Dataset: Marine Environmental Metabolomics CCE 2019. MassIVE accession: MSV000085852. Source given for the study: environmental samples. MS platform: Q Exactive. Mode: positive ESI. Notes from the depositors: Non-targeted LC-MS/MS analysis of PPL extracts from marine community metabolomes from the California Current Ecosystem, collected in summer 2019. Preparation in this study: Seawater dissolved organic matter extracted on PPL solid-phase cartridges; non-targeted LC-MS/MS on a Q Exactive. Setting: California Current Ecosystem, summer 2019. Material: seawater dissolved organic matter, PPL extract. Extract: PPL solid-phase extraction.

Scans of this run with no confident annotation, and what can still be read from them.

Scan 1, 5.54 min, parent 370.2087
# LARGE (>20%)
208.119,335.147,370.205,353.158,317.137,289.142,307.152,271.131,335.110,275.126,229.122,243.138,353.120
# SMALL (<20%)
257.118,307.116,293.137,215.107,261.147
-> Unassigned.

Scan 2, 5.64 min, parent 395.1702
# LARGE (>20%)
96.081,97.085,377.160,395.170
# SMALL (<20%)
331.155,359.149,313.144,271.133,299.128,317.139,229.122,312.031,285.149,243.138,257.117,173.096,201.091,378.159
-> C20H27O8+; most likely C20H26O8 as [M+H]+. No structure assigned. (p = 0.94).
Fragment ions: m/z 173.096 C12H13O+ | m/z 201.091 C13H13O2+ (C7H14O6 lost) | m/z 229.122 C15H17O2+ (C5H10O6 lost) | m/z 243.138 C16H19O2+ (C4H8O6 lost) | m/z 257.117 C16H17O3+ (C4H10O5 lost) | m/z 271.133 C17H19O3+ (C3H8O5 lost) | m/z 285.149 C18H21O3+ (C2H6O5 lost) | m/z 299.128 C18H19O4+ (C2H8O4 lost) | m/z 313.144 C19H21O4+ (CH6O4 lost) | m/z 317.139 C18H21O5+ (C2H6O3 lost) | m/z 331.155 C19H23O5+ (CH2O2 + H2O lost) | m/z 359.149 C20H23O6+ (2 H2O lost) | m/z 377.160 C20H25O7+ (H2O lost) | m/z 395.170 C20H27O8+ (precursor)

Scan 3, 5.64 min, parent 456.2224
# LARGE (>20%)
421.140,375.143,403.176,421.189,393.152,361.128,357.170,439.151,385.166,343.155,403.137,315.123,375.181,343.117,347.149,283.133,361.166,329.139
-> C22H34NO9+; most likely C22H30O9 as [M+NH4]+. No structure assigned.

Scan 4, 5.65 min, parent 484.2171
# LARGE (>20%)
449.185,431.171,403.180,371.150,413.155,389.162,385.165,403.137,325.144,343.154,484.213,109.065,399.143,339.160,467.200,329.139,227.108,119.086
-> Ion formula C23H34NO10+; adduct and structure open. (p = 0.99).
Fragment ions: m/z 109.065 C7H9O+ | m/z 119.086 C9H11+ | m/z 227.108 C15H15O2+ | m/z 325.144 C20H21O4+ (C3H13NO6 lost) | m/z 339.160 C21H23O4+ (C2H11NO6 lost) | m/z 343.154 C20H23O5+ (C3H11NO5 lost) | m/z 371.150 C21H23O6+ (C2H11NO4 lost) | m/z 385.165 C22H25O6+ (CH9NO4 lost) | m/z 431.171 C23H27O8+ (2 H2O + NH3 lost) | m/z 484.213 C23H34NO10+ (precursor)

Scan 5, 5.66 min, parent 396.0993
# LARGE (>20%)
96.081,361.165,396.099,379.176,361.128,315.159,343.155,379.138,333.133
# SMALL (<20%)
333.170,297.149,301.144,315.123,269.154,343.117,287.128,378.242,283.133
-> Fragments with one fitting formula: 96.081 C6H10N+.

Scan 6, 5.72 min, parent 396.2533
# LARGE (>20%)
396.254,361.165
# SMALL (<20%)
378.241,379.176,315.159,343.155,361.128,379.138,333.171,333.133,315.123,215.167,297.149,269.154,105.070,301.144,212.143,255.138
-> Ion formula probably C25H34NO3+. A better scan would help confirm this.

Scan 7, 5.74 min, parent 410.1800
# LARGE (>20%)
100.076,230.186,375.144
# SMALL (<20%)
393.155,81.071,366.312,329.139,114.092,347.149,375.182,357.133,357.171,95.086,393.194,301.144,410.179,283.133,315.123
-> Ion formula probably C20H28NO8+. (p = 0.86).
Fragment ions: m/z 81.071 C6H9+ | m/z 95.086 C7H11+ | m/z 283.133 C18H19O3+ (C2H9NO5 lost) | m/z 301.144 C18H21O4+ (C2H7NO4 lost) | m/z 315.123 C18H19O5+ (C2H9NO3 lost) | m/z 329.139 C19H21O5+ (CH7NO3 lost) | m/z 347.149 C19H23O6+ (CH5NO2 lost) | m/z 357.133 C20H21O6+ (2 H2O + NH3 lost) | m/z 375.144 C20H23O7+ (H2O + NH3 lost) | m/z 393.155 C20H25O8+ (NH3 lost) | m/z 410.179 C20H28NO8+ (precursor)

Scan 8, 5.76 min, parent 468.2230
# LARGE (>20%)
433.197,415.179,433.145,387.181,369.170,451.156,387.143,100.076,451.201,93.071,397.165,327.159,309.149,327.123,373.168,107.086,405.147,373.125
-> Ion formula C23H34NO9+; adduct and structure open. (p = 0.99).
Fragment ions: m/z 93.071 C7H9+ | m/z 107.086 C8H11+ | m/z 309.149 C20H21O3+ (C3H13NO6 lost) | m/z 327.159 C20H23O4+ (C3H11NO5 lost) | m/z 369.170 C22H25O5+ (CH9NO4 lost) | m/z 387.181 C22H27O6+ (CH7NO3 lost) | m/z 397.165 C23H25O6+ (H9NO3 lost)
